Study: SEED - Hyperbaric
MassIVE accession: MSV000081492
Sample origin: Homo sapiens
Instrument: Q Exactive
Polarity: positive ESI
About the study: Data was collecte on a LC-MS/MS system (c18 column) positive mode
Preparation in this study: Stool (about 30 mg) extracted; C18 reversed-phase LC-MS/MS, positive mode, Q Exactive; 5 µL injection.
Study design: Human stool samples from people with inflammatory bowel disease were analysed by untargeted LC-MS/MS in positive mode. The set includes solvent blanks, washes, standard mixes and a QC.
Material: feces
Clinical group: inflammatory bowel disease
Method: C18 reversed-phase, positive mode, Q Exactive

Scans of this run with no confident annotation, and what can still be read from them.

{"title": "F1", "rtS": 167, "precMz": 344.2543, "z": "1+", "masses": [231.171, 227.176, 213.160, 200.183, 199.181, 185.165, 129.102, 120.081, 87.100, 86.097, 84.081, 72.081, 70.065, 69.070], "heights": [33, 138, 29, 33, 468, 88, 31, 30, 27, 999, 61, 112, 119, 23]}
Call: Tentatively Leu-Ile-Val, CCC(C)C(NC(=O)C(N)CC(C)C)C(=O)NC(C(=O)O)C(C)C or a related isomer (C17H33N3O4, [M+H]+). Confidence 0.51.
Peaks: 70.065: C4H8N+; 72.081: C4H10N+; 84.081: C5H10N+; 86.097: C5H12N+; 185.165: C10H21N2O+ loss of C7H13NO3; 199.181: C11H23N2O+ loss of C6H11NO3; 227.176: C12H23N2O2+ loss of C5H11NO2

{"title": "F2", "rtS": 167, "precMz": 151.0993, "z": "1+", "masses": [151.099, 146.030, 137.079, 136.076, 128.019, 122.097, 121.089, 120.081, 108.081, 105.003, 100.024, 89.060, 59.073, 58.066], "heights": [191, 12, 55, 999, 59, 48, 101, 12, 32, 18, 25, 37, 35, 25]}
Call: Precursor loses CH2O to 121.089. Small ions: 136.076 C8H10NO+.

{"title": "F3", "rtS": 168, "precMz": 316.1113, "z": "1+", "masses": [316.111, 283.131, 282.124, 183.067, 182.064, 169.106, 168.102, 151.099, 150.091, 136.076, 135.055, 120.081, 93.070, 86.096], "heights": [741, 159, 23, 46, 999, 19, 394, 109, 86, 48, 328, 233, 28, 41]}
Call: Likely 5-O-Desmethyl Omeprazole Sulfide, COc1c(C)cnc(CSc2nc3ccc(O)cc3[nH]2)c1C (C16H17N3O2S, [M+H]+). Likely class: Benzimidazoles. Confidence 0.77.
Peaks: 86.096: C5H12N+; 120.081: C8H10N+ loss of C8H8N2O2S; 135.055: C7H7N2O+ loss of C9H11NOS; 136.076: C8H10NO+ loss of C8H8N2OS; 150.091: C9H12NO+ loss of C7H6N2OS; 151.099: C9H13NO+•; 168.102: C9H14NO2+ loss of C7H4N2S; 182.064: C9H12NOS+ loss of C7H6N2O; 283.131: C16H17N3O2+•; 316.111: C16H18N3O2S+ precursor
Chance of each structure for C16H17N3O2S [M+H]+: 0.77 5-O-Desmethyl Omeprazole Sulfide, COc1c(C)cnc(CSc2nc3ccc(O)cc3[nH]2)c1C; 0.23 not listed

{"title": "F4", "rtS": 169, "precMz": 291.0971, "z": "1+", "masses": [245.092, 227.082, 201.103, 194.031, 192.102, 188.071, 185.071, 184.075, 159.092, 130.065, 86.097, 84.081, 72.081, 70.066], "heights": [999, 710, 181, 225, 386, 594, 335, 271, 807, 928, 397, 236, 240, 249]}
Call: [M+H]+ of C14H14N2O5; best candidate, uncertain: Malonyltryptophan, O=C(O)CC(=O)NC(Cc1c[nH]c2ccccc12)C(=O)O. Likely class: Carboxylic acids and derivatives. Confidence 0.57.
Peaks: 70.066: C4H8N+; 72.081: C4H10N+; 84.081: C5H10N+; 130.065: C9H8N+ loss of C5H7NO5; 159.092: C10H11N2+ loss of C4H4O5; 184.075: C12H10NO+ loss of C2H5NO4; 185.071: C11H9N2O+ loss of C3H6O4; 188.071: C11H10NO2+ loss of C3H5NO3; 192.102: C11H14NO2+ loss of C3HNO3; 201.103: C12H13N2O+ loss of C2H2O4; 227.082: C13H11N2O2+ loss of CH2O2 + H2O; 245.092: C13H13N2O3+ loss of CH2O2
Chance of each structure for C14H14N2O5 [M+H]+: 0.57 Malonyltryptophan, O=C(O)CC(=O)NC(Cc1c[nH]c2ccccc12)C(=O)O; 0.43 not listed

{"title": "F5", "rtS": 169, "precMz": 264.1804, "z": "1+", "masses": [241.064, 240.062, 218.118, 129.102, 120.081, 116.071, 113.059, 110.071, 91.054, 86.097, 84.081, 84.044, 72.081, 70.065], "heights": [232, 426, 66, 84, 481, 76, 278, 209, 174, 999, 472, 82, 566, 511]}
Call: Ion formula probably C12H26NO5+. Confidence 0.62.
Peaks: 70.065: C4H8N+ loss of C8H18O5; 72.081: C4H10N+ loss of C8H16O5; 84.044: C4H6NO+ loss of C8H20O4; 84.081: C5H10N+ loss of C7H16O5; 86.097: C5H12N+ loss of C7H14O5; 91.054: C7H7+ loss of C5H19NO5; 113.059: C6H9O2+ loss of C6H17NO3; 116.071: C5H10NO2+ loss of C7H16O3; 120.081: C8H10N+ loss of C4H16O5

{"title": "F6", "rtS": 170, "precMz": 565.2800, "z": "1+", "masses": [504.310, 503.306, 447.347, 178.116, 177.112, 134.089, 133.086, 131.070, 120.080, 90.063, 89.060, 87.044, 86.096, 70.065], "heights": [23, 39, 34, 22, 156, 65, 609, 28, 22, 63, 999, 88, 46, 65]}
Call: Ion C24H46NaO13+, likely [M+Na]+ of C24H46O13; structure open. Another ion of the same compound would help confirm this. Confidence 0.80.
Peaks: 87.044: C4H7O2+; 89.060: C4H9O2+; 133.086: C6H13O3+; 177.112: C8H17O4+

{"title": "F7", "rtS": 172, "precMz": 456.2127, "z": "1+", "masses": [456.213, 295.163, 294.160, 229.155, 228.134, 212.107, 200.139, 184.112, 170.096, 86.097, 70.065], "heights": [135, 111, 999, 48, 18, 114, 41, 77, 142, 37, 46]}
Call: Precursor loses C6H10O5 to 294.160. Formula candidates: C24H30N3O6+ (score 0.79, explains 90%). Top candidate: [M+H]+ of C24H29N3O6. Under C24H30N3O6+: fragment formulas: 294.160 C18H20N3O+, 229.155 C11H21N2O3+, 212.107 C14H14NO+, 200.139 C9H18N3O2+, 184.112 C13H14N+, 170.096 C12H12N+, 70.065 C4H8N+.

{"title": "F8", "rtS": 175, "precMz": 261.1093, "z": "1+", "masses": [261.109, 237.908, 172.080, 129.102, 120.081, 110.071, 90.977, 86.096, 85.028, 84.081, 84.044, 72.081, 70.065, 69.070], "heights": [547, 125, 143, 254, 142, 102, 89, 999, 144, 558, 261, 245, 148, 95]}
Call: Small ions: 120.081 C8H10N+, 110.071 C5H8N3+, 86.096 C5H12N+, 85.028 C4H5O2+, 84.081 C5H10N+, 84.044 C4H6NO+, 72.081 C4H10N+, 70.065 C4H8N+, 69.070 C5H9+. Formula candidates: C11H13N6O2+ (score 0.38, explains 80%).

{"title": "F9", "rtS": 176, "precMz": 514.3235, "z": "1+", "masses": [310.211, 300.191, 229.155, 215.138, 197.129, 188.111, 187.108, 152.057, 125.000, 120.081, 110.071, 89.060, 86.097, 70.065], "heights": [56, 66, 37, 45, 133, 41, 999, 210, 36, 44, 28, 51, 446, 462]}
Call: Ion formula probably C24H44N5O7+. Confidence 0.67.
Peaks: 70.065: C4H8N+; 86.097: C5H12N+; 120.081: C8H10N+; 152.057: C5H6N5O+; 187.108: C8H15N2O3+; 197.129: C10H17N2O2+; 215.138: C10H19N2O3+; 300.191: C14H26N3O4+

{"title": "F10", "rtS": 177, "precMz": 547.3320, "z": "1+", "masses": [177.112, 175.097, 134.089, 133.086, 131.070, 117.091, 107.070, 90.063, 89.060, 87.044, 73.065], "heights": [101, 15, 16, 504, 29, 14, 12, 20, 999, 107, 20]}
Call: Likely dodecaethylene glycol, OCCOCCOCCOCCOCCOCCOCCOCCOCCOCCOCCOCCO (C24H50O13, [M+H]+). Likely class: Organooxygen compounds. Confidence 0.84.
Peaks: 87.044: C4H7O2+; 89.060: C4H9O2+; 133.086: C6H13O3+; 177.112: C8H17O4+
Chance of each structure for C24H50O13 [M+H]+: 0.84 dodecaethylene glycol, OCCOCCOCCOCCOCCOCCOCCOCCOCCOCCOCCOCCO; 0.16 not listed

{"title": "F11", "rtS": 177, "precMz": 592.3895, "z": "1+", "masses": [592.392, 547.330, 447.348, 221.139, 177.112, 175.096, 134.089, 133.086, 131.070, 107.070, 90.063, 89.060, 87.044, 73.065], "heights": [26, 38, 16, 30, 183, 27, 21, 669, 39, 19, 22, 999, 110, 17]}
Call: Ion C26H58NO13+, likely [M+NH4]+ of C26H54O13; structure open. Likely class: Organooxygen compounds. Confidence 0.77.
Peaks: 87.044: C4H7O2+; 89.060: C4H9O2+; 133.086: C6H13O3+; 177.112: C8H17O4+; 592.392: C26H58NO13+ precursor
Chance of each structure for C26H54O13 [M+NH4]+: 0.43 CCOCCOCCOCCOCCOCCOCCOCCOCCOCCOCCOCCOCCO; 0.05 OCCOCCOCCOCCOCCOCCCCOCCOCCOCCOCCOCCOCCO; 0.52 not listed

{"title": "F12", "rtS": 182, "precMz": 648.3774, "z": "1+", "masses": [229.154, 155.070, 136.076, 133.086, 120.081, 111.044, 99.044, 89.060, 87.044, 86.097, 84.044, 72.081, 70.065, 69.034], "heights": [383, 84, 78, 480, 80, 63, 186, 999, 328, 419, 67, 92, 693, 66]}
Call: Ion formula probably C28H58NO15+. Confidence 0.88.
Peaks: 69.034: C4H5O+; 87.044: C4H7O2+; 89.060: C4H9O2+; 99.044: C5H7O2+; 111.044: C6H7O2+; 133.086: C6H13O3+; 155.070: C8H11O3+

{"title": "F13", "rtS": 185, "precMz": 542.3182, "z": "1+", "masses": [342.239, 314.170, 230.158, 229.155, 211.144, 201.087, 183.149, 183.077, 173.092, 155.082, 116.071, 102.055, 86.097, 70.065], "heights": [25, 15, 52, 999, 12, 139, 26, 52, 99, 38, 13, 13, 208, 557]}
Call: Ion formula probably C25H44N5O8+. Confidence 0.90.
Peaks: 70.065: C4H8N+; 86.097: C5H12N+; 173.092: C7H13N2O3+; 183.077: C8H11N2O3+; 201.087: C8H13N2O4+; 229.155: C11H21N2O3+

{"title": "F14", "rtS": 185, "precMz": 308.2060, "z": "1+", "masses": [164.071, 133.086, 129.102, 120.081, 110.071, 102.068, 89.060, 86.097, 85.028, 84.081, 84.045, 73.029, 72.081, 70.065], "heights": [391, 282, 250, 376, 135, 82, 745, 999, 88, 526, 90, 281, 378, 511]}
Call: Formula candidates: C14H30NO6+ (score 0.53, explains 86%). Under C14H30NO6+: main product ions: 164.071 C9H10NO2+, 133.086 C6H13O3+, 89.060 C4H9O2+, 85.028 C4H5O2+, 73.029 C3H5O2+.

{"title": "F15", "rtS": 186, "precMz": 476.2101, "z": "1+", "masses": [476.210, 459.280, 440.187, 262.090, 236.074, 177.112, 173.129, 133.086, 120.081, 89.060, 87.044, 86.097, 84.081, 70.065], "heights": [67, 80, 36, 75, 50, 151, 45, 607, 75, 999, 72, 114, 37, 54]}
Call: Ion formula probably C20H31N5NaO7+. The call may need more than this one scan. Confidence 0.60.
Peaks: 70.065: C4H8N+; 86.097: C5H12N+; 87.044: C4H7O2+; 89.060: C4H9O2+; 120.081: C8H10N+; 133.086: C6H13O3+; 173.129: C8H17N2O2+; 177.112: C8H17O4+; 236.074: C6H15NNaO7+; 262.090: C8H17NNaO7+; 476.210: C20H31N5NaO7+ precursor

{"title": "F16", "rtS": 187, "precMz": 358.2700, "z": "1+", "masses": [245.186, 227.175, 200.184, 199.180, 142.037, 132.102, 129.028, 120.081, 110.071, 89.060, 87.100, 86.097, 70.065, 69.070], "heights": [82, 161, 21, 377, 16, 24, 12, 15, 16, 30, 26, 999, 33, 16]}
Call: Ion C18H36N3O4+, likely [M+H]+ of C18H35N3O4; structure open. Confidence 0.99.
Peaks: 86.097: C5H12N+; 199.180: C11H23N2O+ loss of C7H13NO3; 227.175: C12H23N2O2+ loss of C6H13NO2; 245.186: C12H25N2O3+ loss of C6H11NO
Chance of each structure for C18H35N3O4 [M+H]+: 0.15 Leu-leu-leu, CC(C)CC(N)C(=O)NC(CC(C)C)C(=O)NC(CC(C)C)C(=O)O; 0.04 Ile-Ile-Ile, CCC(C)C(N)C(=O)NC(C(=O)NC(C(=O)O)C(C)CC)C(C)CC; 0.81 not listed

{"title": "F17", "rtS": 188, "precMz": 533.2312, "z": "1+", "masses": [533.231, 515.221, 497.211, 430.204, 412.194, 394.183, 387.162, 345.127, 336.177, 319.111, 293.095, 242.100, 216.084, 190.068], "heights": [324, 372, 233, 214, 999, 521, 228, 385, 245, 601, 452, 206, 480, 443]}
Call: Precursor loses H2O to 515.221, 2 H2O to 497.211. Formula candidates: C27H37N2O7S+ (score 0.75, explains 100%). Under C27H37N2O7S+: main product ions: 515.221 C27H35N2O6S+, 497.211 C27H33N2O5S+, 430.204 C24H32NO4S+, 412.194 C24H30NO3S+, 394.183 C24H28NO2S+, 387.162 C22H27O4S+, 345.127 C18H21N2O3S+, 336.177 C22H26NS+, 319.111 C16H19N2O3S+, 293.095 C14H17N2O3S+, 242.100 C15H16NS+, 216.084 C13H14NS+, 190.068 C11H12NS+.

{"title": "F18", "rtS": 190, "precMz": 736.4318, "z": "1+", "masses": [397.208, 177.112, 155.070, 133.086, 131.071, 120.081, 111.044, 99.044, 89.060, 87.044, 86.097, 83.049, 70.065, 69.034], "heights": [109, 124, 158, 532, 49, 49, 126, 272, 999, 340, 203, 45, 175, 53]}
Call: Ion formula probably C32H66NO17+. This scan alone may not settle the call. Confidence 0.86.
Peaks: 69.034: C4H5O+; 83.049: C5H7O+; 87.044: C4H7O2+; 89.060: C4H9O2+; 99.044: C5H7O2+; 111.044: C6H7O2+; 131.071: C6H11O3+; 133.086: C6H13O3+; 155.070: C8H11O3+; 177.112: C8H17O4+; 397.208: C17H33O10+

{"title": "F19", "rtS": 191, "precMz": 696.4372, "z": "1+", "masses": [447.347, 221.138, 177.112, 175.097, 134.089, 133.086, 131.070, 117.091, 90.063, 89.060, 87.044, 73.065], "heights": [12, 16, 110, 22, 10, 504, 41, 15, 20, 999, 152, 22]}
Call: Likely HO-PEG15-OH, OCCOCCOCCOCCOCCOCCOCCOCCOCCOCCOCCOCCOCCOCCOCCO (C30H62O16, [M+NH4]+). Likely class: Organooxygen compounds. Confidence 0.89.
Peaks: 87.044: C4H7O2+; 89.060: C4H9O2+; 131.070: C6H11O3+; 133.086: C6H13O3+; 177.112: C8H17O4+
Chance of each structure for C30H62O16 [M+NH4]+: 0.89 HO-PEG15-OH, OCCOCCOCCOCCOCCOCCOCCOCCOCCOCCOCCOCCOCCOCCOCCO; 0.11 not listed

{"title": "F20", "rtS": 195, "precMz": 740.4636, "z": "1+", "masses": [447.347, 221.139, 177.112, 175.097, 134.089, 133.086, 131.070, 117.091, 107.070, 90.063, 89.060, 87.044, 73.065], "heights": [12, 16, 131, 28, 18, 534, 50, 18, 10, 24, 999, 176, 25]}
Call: Likely HO-PEG16-OH, OCCOCCOCCOCCOCCOCCOCCOCCOCCOCCOCCOCCOCCOCCOCCOCCO (C32H66O17, [M+NH4]+). Likely class: Organooxygen compounds. Confidence 0.84.
Peaks: 87.044: C4H7O2+; 89.060: C4H9O2+; 131.070: C6H11O3+; 133.086: C6H13O3+; 177.112: C8H17O4+
Chance of each structure for C32H66O17 [M+NH4]+: 0.84 HO-PEG16-OH, OCCOCCOCCOCCOCCOCCOCCOCCOCCOCCOCCOCCOCCOCCOCCOCCO; 0.16 not listed

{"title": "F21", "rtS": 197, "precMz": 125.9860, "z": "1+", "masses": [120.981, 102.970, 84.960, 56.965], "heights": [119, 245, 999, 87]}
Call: Probably not a sample metabolite as such: calcium adduct ion, CaC3H4NO2+. Confidence 0.65.

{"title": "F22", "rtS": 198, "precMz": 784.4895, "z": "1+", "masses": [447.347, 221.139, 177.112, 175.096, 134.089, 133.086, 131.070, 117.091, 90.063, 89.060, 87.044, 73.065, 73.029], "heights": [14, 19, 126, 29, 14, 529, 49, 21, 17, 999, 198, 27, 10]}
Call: Likely HO-PEG17-OH, OCCOCCOCCOCCOCCOCCOCCOCCOCCOCCOCCOCCOCCOCCOCCOCCOCCO (C34H70O18, [M+NH4]+). Likely class: Organooxygen compounds. Confidence 0.87.
Peaks: 87.044: C4H7O2+; 89.060: C4H9O2+; 131.070: C6H11O3+; 133.086: C6H13O3+; 177.112: C8H17O4+
Chance of each structure for C34H70O18 [M+NH4]+: 0.87 HO-PEG17-OH, OCCOCCOCCOCCOCCOCCOCCOCCOCCOCCOCCOCCOCCOCCOCCOCCOCCO; 0.13 not listed

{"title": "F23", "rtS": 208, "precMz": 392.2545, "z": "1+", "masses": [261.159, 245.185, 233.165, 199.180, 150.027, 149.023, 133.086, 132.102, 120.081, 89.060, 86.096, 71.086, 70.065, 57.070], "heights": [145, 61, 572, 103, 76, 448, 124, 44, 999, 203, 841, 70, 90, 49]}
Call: Tentatively Leu-Phe-Ile, CCC(C)C(NC(=O)C(Cc1ccccc1)NC(=O)C(N)CC(C)C)C(=O)O or a related isomer (C21H33N3O4, [M+H]+). Confidence 0.53.
Peaks: 57.070: C4H9+; 70.065: C4H8N+; 71.086: C5H11+; 86.096: C5H12N+; 120.081: C8H10N+; 132.102: C6H14NO2+; 149.023: C8H5O3+; 199.180: C11H23N2O+ loss of C10H11NO3; 233.165: C14H21N2O+ loss of C7H13NO3; 245.185: C12H25N2O3+ loss of C9H9NO; 261.159: C15H21N2O2+ loss of C6H13NO2
Chance of each structure for C21H33N3O4 [M+H]+: 0.09 Ile-Phe-Ile, CCC(C)C(N)C(=O)NC(Cc1ccccc1)C(=O)NC(C(=O)O)C(C)CC; 0.07 Leu-Phe-Ile, CCC(C)C(NC(=O)C(Cc1ccccc1)NC(=O)C(N)CC(C)C)C(=O)O; 0.05 Leu-Phe-Leu, CC(C)CC(N)C(=O)NC(Cc1ccccc1)C(=O)NC(CC(C)C)C(=O)O; 0.03 Ile-Phe-Leu, CCC(C)C(N)C(=O)NC(Cc1ccccc1)C(=O)NC(CC(C)C)C(=O)O; 0.76 not listed

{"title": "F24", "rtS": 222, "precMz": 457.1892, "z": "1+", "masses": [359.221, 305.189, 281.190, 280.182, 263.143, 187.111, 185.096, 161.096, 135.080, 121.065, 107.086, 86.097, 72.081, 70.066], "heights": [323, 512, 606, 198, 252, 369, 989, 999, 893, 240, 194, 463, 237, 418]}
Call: Small ions: 135.080 C9H11O+, 121.065 C8H9O+, 107.086 C8H11+, 86.097 C5H12N+, 72.081 C4H10N+, 70.066 C4H8N+.

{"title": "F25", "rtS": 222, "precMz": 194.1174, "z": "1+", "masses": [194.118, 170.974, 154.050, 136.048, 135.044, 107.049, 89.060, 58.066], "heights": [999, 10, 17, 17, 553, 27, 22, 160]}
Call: [M]+ of C11H16NO2; best candidate, uncertain: (4-carboxyphenyl)methyl-trimethylazanium, C[N+](C)(C)Cc1ccc(C(=O)O)cc1. Confidence 0.58.
Peaks: 58.066: C3H8N+ loss of C8H8O2; 107.049: C7H7O+ loss of C4H9NO; 135.044: C8H7O2+ loss of C3H9N; 194.118: C11H16NO2+ precursor
Chance of each structure for C11H16NO2 [M]+: 0.58 (4-carboxyphenyl)methyl-trimethylazanium, C[N+](C)(C)Cc1ccc(C(=O)O)cc1; 0.06 (3-carboxyphenyl)methyl-trimethylazanium, C[N+](C)(C)Cc1cccc(C(=O)O)c1; 0.36 not listed

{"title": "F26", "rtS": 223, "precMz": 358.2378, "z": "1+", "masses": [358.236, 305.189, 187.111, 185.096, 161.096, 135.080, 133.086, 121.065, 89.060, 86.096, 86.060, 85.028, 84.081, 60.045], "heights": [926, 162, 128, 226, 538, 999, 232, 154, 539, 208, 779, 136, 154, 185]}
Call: Ion C22H32NO3+, likely [M+H]+ of C22H31NO3; structure open. Likely class: Steroids and steroid derivatives. Confidence 0.84.
Peaks: 60.045: C2H6NO+; 84.081: C5H10N+; 85.028: C4H5O2+; 86.060: C4H8NO+; 86.096: C5H12N+; 121.065: C8H9O+; 135.080: C9H11O+; 161.096: C11H13O+ loss of C11H19NO2; 185.096: C13H13O+ loss of C9H19NO2; 187.111: C13H15O+ loss of C9H17NO2; 358.236: C22H32NO3+ precursor
Chance of each structure for C22H31NO3 [M+H]+: 0.19 CC1CC2C(C(O)CC3(C)C(C(=O)CN)CCC23)C2(C)C=CC(=O)C=C12 (in silico); 0.81 not listed

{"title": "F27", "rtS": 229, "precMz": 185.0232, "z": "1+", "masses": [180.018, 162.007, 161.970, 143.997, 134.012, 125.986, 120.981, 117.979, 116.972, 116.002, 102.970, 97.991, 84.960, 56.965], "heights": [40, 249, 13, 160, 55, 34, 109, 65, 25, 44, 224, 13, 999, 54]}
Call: Probably not a sample metabolite as such: calcium adduct ion, CaC5H9N2O3+. Confidence 0.93.

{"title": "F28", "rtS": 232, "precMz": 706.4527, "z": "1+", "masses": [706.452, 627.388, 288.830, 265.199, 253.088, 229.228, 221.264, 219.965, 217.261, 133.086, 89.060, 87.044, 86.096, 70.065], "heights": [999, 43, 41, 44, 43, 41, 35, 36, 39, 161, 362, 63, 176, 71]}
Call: Small ions: 89.060 C4H9O2+, 87.044 C4H7O2+, 86.096 C5H12N+, 70.065 C4H8N+.

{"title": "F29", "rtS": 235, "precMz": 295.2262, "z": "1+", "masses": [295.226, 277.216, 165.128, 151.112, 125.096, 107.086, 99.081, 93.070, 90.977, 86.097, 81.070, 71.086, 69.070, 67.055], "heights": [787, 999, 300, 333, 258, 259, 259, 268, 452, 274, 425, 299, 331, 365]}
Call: Precursor loses H2O to 277.216. Small ions: 165.128 C11H17O+, 125.096 C8H13O+, 107.086 C8H11+, 99.081 C6H11O+, 93.070 C7H9+, 86.097 C5H12N+, 81.070 C6H9+, 71.086 C5H11+, 69.070 C5H9+, 67.055 C5H7+.
